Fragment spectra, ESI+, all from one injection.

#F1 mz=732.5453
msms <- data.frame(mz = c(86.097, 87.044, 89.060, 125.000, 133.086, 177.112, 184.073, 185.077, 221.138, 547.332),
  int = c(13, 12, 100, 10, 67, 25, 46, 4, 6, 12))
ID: Small ions: 89.060 C4H9O2+, 87.044 C4H7O2+, 86.097 C5H12N+. Often a marker: 89.060 (polyethylene glycol unit); isomers are possible. No formula scored well. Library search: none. Retention 3.5 min.

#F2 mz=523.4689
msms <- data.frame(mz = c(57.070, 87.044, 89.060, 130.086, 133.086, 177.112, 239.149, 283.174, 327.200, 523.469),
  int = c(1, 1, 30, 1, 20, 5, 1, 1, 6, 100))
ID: Likely formula C31H64O4 ([M+Na]+, ion C31H64NaO4+). Likely class: Organooxygen compounds. This ion alone may not settle the call. Estimated probability 0.82. Retention 4.4 min.
Peak formulas, by exact mass: 523.469 = C31H64NaO4+ (precursor) | 57.070 = C4H9+

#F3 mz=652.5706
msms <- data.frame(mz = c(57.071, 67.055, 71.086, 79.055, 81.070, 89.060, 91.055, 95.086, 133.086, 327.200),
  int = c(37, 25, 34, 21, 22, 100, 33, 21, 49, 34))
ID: Likely formula C36H74O8 ([M+NH4]+, ion C36H78NO8+). Estimated probability 0.72. Retention 3.7 min.
Peak formulas, by exact mass: 327.200 = C14H31O8+ | 95.086 = C7H11+ | 91.055 = C7H7+ | 81.070 = C6H9+ | 79.055 = C6H7+ | 71.086 = C5H11+ | 67.055 = C5H7+ | 57.071 = C4H9+
Candidates for C36H74O8 [M+NH4]+, with the chance of each: CCCCCCCCCCCCCCCCCCCCCCOCCOCCOCCOCCOCCOCCOCCO (in silico), p=0.12 | CCCCCCCCCCCCOCCOCCOCCOCCOCCOCCOCCOCCCCCCCCCC, p=0.05 | not listed, p=0.83

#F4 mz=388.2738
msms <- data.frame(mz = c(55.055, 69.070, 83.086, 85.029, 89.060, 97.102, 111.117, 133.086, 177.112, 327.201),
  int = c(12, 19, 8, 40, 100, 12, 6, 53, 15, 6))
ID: Small ions: 111.117 C8H15+, 97.102 C7H13+, 89.060 C4H9O2+, 85.029 C4H5O2+, 83.086 C6H11+, 69.070 C5H9+, 55.055 C4H7+. Often a marker: 89.060 (polyethylene glycol unit); isomers are possible. No formula scored well. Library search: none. Retention 2.7 min.

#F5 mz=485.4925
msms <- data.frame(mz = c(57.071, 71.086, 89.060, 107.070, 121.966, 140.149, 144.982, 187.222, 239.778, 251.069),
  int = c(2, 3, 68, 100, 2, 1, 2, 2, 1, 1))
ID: Small ions: 107.070 C4H11O3+, 89.060 C4H9O2+. Often a marker: 89.060 (polyethylene glycol unit); isomers are possible. Candidate ion formulas, none certain: C31H65O3+, score 0.89. Top candidate: [M+H]+ of C31H64O3. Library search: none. Retention 5.5 min.

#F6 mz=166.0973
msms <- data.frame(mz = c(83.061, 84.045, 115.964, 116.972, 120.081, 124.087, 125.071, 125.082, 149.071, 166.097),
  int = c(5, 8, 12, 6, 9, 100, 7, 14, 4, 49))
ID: Likely formula C8H11N3O ([M+H]+, ion C8H12N3O+). Estimated probability 0.86. Retention 5.4 min.
Peak formulas, by exact mass: 166.097 = C8H12N3O+ (precursor) | 149.071 = C8H9N2O+ loss of NH3 | 125.071 = C6H9N2O+ loss of C2H3N | 124.087 = C6H10N3+ loss of C2H2O | 84.045 = C4H6NO+ loss of C4H6N2 | 83.061 = C4H7N2+ loss of C4H5NO
Candidates for C8H11N3O [M+H]+, with the chance of each: N-(2,5-dimethylpyrimidin-4-yl)acetamide, CC(=O)Nc1nc(C)ncc1C (in silico), p=0.09 | CC(=O)Nc1cnc(C)nc1C (in silico), p=0.04 | CC(=O)Nc1nc(C)cnc1C (in silico), p=0.04 | not listed, p=0.83

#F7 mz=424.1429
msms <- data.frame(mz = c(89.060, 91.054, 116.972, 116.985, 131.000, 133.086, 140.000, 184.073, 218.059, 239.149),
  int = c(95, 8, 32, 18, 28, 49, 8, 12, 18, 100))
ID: Small ions: 91.054 C7H7+, 89.060 C4H9O2+. Often a marker: 89.060 (polyethylene glycol unit); isomers are possible. No formula scored well. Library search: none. Retention 5.7 min.

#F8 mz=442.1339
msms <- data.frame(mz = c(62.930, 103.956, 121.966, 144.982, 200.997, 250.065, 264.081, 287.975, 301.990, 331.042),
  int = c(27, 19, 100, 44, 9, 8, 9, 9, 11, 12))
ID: No formula scored well. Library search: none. Retention 5.6 min.

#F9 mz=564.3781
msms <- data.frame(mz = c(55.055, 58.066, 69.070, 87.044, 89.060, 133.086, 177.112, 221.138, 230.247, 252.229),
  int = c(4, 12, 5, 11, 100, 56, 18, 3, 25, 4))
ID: Small ions: 89.060 C4H9O2+, 87.044 C4H7O2+, 58.066 C3H8N+. Often a marker: 89.060 (polyethylene glycol unit); isomers are possible. No formula scored well. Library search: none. Retention 2.7 min.

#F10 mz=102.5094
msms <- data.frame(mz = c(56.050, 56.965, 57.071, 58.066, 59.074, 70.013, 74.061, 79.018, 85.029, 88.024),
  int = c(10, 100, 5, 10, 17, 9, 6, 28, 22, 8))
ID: No formula scored well. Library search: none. Retention 5.8 min.

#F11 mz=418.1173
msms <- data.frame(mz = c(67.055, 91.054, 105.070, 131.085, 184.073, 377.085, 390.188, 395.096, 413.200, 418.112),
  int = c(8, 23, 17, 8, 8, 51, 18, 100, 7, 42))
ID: Small ions: 131.085 C10H11+, 105.070 C8H9+, 91.054 C7H7+, 67.055 C5H7+. Often a marker: 91.054 (benzyl or tropylium); isomers are possible. No formula scored well. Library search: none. Retention 5.8 min.

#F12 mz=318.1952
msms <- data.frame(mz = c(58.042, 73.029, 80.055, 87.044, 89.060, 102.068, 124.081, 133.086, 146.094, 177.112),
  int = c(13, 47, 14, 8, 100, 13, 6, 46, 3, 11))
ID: Small ions: 89.060 C4H9O2+, 87.044 C4H7O2+, 73.029 C3H5O2+. Often a marker: 89.060 (polyethylene glycol unit); isomers are possible. No formula scored well. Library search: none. Retention 2.7 min.

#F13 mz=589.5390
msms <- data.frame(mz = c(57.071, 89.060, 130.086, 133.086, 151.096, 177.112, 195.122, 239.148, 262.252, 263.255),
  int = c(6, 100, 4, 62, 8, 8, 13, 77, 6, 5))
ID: Small ions: 89.060 C4H9O2+, 57.071 C4H9+. Often a marker: 89.060 (polyethylene glycol unit); isomers are possible. No formula scored well. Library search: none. Retention 4.5 min.

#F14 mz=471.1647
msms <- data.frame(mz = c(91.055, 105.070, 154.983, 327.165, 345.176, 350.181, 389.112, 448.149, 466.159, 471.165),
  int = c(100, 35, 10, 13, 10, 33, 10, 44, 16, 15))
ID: Small ions: 105.070 C8H9+, 91.055 C7H7+. Often a marker: 91.055 (benzyl or tropylium); isomers are possible. No formula scored well. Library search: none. Retention 5.8 min.

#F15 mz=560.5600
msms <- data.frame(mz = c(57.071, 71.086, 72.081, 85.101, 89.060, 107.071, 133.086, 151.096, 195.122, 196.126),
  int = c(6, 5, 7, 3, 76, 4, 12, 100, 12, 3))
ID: Tentatively 2-[2-(2-octacosoxyethoxy)ethoxy]ethanol, CCCCCCCCCCCCCCCCCCCCCCCCCCCCOCCOCCOCCO or a related isomer (C34H70O4, [M+NH4]+). Estimated probability 0.56. Retention 5.2 min.
Peak formulas, by exact mass: 151.096 = C6H15O4+ | 107.071 = C4H11O3+ | 71.086 = C5H11+ | 57.071 = C4H9+
Candidates for C34H70O4 [M+NH4]+, with the chance of each: 2-[2-(2-octacosoxyethoxy)ethoxy]ethanol, CCCCCCCCCCCCCCCCCCCCCCCCCCCCOCCOCCOCCO, p=0.56 | 1-[2-[2-(2-tetradecoxyethoxy)ethoxy]ethoxy]tetradecane, CCCCCCCCCCCCCCOCCOCCOCCOCCCCCCCCCCCCCC, p=0.06 | not listed, p=0.38

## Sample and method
Instrument: q-exactive plus
Study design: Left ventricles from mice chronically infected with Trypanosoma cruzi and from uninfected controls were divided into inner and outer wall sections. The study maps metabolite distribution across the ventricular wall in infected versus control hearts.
This injection: run type: pooled QC
Title: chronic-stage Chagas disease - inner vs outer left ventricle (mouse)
